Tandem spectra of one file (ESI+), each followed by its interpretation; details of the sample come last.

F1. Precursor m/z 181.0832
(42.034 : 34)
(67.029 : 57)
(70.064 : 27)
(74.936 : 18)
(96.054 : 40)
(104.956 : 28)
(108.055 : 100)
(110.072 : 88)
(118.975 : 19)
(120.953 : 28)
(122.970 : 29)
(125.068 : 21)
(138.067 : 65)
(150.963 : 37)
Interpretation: Ion formula probably C6H9N6O+.

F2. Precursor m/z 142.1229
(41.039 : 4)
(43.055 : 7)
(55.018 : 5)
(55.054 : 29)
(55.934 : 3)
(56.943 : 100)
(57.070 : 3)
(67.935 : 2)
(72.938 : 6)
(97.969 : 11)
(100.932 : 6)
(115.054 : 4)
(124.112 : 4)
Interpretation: Ion formula C8H16NO+; adduct and structure open. Some main peaks are unassigned, so the spectrum may be mixed.

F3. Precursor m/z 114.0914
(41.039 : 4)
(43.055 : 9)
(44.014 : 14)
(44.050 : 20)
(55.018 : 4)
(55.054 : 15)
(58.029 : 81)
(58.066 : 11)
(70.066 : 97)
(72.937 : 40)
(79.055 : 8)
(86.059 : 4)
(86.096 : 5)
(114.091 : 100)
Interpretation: Ion C6H12NO+, likely [M+H]+ of C6H11NO; structure open. Confidence 0.82.
Fragment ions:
114.091 C6H12NO+ (precursor)
86.096 C5H12N+ (CO lost)
79.055 C6H7+ (H2O + NH3 lost)
70.066 C4H8N+ (C2H4O lost)
58.066 C3H8N+ (C3H4O lost)
58.029 C2H4NO+ (C4H8 lost)
55.054 C4H7+ (C2H5NO lost)
55.018 C3H3O+ (C3H9N lost)
44.050 C2H6N+ (C4H6O lost)
44.014 CH2NO+ (C5H10 lost)
43.055 C3H7+ (C3H5NO lost)
41.039 C3H5+ (C3H7NO lost)

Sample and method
Species: Homo sapiens
MS platform: 6545 Q-TOF LC/MS
Sample metadata: dose: 15 uL injection
Study: Metabolomics Workbench ST001753 - GNPS Modifying Chromatography Conditions for Improved Unknown Feature Identification in Untargeted Metabolomics
